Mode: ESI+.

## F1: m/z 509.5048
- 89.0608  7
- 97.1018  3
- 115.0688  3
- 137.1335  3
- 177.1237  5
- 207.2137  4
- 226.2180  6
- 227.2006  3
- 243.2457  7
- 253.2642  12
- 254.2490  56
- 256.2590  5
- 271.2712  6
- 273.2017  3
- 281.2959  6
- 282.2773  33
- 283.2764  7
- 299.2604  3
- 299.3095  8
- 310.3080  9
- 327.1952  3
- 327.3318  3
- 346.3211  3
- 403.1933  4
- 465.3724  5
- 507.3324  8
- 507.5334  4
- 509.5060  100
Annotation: Best ion formula, uncertain: C32H65N2O2+. A better scan would help confirm this. Elutes at 9.7 min.

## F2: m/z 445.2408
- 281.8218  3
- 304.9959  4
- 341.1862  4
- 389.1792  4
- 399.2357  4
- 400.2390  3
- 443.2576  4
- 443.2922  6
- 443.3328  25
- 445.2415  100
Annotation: Mass differences fit CH2O2 to 399.2357, C4H8 to 389.1792. Elutes at 9.9 min.

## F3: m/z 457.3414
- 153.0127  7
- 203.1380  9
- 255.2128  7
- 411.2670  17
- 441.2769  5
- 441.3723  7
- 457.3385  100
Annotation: Best ion formula, uncertain: C28H45N2O3+. Elutes at 9.8 min.

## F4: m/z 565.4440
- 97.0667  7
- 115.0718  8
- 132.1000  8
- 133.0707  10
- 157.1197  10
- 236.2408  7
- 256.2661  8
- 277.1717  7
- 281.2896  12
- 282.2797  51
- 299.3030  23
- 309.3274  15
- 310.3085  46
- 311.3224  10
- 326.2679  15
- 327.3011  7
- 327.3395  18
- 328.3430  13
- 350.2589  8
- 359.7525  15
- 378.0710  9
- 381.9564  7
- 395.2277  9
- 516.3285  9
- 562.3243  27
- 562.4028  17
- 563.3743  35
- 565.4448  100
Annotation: Best ion formula, uncertain: C32H62NaO6+. Another ion of the same compound would help confirm this. Some main peaks are unassigned, so the spectrum may be mixed. Elutes at 9.8 min.

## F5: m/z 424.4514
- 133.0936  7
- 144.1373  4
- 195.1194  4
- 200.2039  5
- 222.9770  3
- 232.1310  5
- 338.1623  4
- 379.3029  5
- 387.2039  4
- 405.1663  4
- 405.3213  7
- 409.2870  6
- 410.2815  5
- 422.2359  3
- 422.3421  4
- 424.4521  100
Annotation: Best ion formula, uncertain: C28H58NO+. A better scan would help confirm this. Elutes at 10.0 min.

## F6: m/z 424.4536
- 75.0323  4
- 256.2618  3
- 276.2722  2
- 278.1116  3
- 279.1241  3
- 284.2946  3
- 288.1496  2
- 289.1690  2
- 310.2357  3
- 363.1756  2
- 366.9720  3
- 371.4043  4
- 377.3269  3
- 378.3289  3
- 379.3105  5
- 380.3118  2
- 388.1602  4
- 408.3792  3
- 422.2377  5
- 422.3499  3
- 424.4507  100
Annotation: Best ion formula, uncertain: C28H58NO+. A better scan would help confirm this. Elutes at 10.0 min.

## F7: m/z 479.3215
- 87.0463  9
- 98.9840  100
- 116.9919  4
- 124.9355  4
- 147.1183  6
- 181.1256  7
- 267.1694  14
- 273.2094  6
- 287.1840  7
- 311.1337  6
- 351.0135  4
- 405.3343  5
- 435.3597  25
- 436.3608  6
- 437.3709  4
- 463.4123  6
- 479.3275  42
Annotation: Best ion formula, uncertain: C28H47O4S+. A better scan would help confirm this. Some main peaks are unassigned, so the spectrum may be mixed. Elutes at 9.9 min.

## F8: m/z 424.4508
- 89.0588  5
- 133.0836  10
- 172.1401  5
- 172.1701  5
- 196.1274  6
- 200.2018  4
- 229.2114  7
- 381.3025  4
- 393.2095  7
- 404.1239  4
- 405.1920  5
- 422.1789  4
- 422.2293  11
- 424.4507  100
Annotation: Best ion formula, uncertain: C28H58NO+. A better scan would help confirm this. Elutes at 10.0 min.

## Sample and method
Source: Homo sapiens
MS platform: maXis
Preparation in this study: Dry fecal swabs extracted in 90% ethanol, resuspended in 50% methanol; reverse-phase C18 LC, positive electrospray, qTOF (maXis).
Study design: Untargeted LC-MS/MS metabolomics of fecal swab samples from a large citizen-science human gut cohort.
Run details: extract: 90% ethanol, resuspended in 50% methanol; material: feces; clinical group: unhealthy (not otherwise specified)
Dataset: AmericanGut3K dataset
